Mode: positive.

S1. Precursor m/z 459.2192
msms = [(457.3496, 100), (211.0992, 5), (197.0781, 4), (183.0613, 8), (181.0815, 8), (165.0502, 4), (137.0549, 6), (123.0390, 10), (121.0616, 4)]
Best ion formula, uncertain: C20H36NaO10+. This ion alone may not settle the call. Much of the strong signal is not assigned to this ion. It comes off at 11.4 min.

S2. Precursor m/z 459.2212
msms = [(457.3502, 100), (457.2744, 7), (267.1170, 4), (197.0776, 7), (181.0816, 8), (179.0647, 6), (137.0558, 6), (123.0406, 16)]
Best ion formula, uncertain: C20H36NaO10+. This ion alone may not settle the call. Much of the strong signal is not assigned to this ion. It comes off at 11.5 min.

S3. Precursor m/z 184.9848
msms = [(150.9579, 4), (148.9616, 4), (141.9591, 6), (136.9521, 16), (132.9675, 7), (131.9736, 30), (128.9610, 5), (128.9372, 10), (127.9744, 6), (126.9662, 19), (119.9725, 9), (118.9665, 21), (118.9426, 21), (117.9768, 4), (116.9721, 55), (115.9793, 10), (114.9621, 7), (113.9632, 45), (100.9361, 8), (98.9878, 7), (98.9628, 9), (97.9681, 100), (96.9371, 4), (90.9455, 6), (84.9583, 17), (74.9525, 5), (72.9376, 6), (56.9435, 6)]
Likely inorganic or metal-containing ion. It comes off at 12.2 min.

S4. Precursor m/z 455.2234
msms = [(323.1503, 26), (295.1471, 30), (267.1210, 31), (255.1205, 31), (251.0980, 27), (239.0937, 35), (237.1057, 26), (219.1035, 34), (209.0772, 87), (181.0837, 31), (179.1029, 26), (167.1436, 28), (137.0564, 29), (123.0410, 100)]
Best ion formula, uncertain: C23H31N6O2S+. This scan alone may not settle the call. It comes off at 10.8 min.
Peaks:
167.1436 = C11H19O+
179.1029 = C7H11N6+
181.0837 = C6H9N6O+
237.1057 = C12H17N2OS+
255.1205 = C17H19S+
295.1471 = C15H23N2O2S+ (C8H8N4 lost)

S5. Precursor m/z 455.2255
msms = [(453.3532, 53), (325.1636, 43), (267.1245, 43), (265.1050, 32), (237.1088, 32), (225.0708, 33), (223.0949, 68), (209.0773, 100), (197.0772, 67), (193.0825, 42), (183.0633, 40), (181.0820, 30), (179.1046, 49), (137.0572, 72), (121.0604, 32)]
Best ion formula, uncertain: C24H31N4O5+. This scan alone may not settle the call. It comes off at 10.8 min.
Peaks:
121.0604 = C3H9N2O3+
181.0820 = C5H13N2O5+
193.0825 = C6H13N2O5+
223.0949 = C12H15O4+
265.1050 = C14H17O5+ (C10H14N4 lost)
267.1245 = C15H15N4O+ (C9H16O4 lost)
325.1636 = C18H21N4O2+ (C6H10O3 lost)

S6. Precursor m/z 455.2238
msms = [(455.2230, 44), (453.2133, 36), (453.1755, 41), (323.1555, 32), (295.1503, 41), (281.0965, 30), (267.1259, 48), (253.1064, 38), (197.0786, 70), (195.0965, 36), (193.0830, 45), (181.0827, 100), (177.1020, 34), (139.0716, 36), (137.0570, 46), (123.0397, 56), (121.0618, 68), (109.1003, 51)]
Best ion formula, uncertain: C23H31N6O2S+. This scan alone may not settle the call. It comes off at 10.8 min.
Peaks:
109.1003 = C8H13+
177.1020 = C10H13N2O+
181.0827 = C6H9N6O+
193.0830 = C7H9N6O+
195.0965 = C7H11N6O+
253.1064 = C14H13N4O+
267.1259 = C12H19N4OS+ (C11H12N2O lost)
455.2230 = C23H31N6O2S+ precursor

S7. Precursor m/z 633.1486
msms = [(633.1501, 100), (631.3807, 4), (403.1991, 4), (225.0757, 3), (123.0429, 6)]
Likely siloxane background ion. This scan alone may not settle the call. It comes off at 8.8 min.

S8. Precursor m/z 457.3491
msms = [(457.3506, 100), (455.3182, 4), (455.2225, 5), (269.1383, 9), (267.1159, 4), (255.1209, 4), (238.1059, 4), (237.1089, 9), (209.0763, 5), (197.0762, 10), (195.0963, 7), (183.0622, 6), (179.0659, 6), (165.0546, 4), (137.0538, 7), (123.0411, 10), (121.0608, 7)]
Best ion formula, uncertain: C26H49O6+. This scan alone may not settle the call. It comes off at 11.6 min.

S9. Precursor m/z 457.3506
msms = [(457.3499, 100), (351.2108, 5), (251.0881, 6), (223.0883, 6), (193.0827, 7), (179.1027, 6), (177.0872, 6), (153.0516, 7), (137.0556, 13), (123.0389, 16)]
Best ion formula, uncertain: C26H49O6+. This scan alone may not settle the call. It comes off at 11.7 min.

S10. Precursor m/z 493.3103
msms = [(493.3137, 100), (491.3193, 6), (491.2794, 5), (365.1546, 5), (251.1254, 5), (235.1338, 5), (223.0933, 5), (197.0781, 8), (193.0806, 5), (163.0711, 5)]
Best ion formula, uncertain: C26H46NaO7+. This scan alone may not settle the call. It comes off at 11.6 min.
Peaks:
163.0711 = C8H12NaO2+
223.0933 = C10H16NaO4+
235.1338 = C14H19O3+
365.1546 = C17H26NaO7+ (C9H20 lost)
493.3137 = C26H46NaO7+ precursor

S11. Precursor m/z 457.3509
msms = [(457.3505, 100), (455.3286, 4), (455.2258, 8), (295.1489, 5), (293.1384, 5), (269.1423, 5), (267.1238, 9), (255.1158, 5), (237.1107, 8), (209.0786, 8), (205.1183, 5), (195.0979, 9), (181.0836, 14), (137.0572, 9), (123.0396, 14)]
Best ion formula, uncertain: C26H49O6+. This scan alone may not settle the call. It comes off at 11.7 min.

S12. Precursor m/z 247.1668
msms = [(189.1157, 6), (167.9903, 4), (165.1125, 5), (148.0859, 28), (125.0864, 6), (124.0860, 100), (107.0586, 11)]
Best ion formula, uncertain: C12H19N6+. It comes off at 12.1 min.
Peaks:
107.0586 = C6H7N2+ (C6H12N4 lost)
124.0860 = C6H10N3+ (C6H9N3 lost)
148.0859 = C8H10N3+ (C4H9N3 lost)
165.1125 = C8H13N4+ (C4H6N2 lost)

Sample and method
Instrument: maXis
Study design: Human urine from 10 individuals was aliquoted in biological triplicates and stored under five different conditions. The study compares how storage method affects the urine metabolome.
Run details: run type: blank
Project: Urine Storage Study 5.16.22
MassIVE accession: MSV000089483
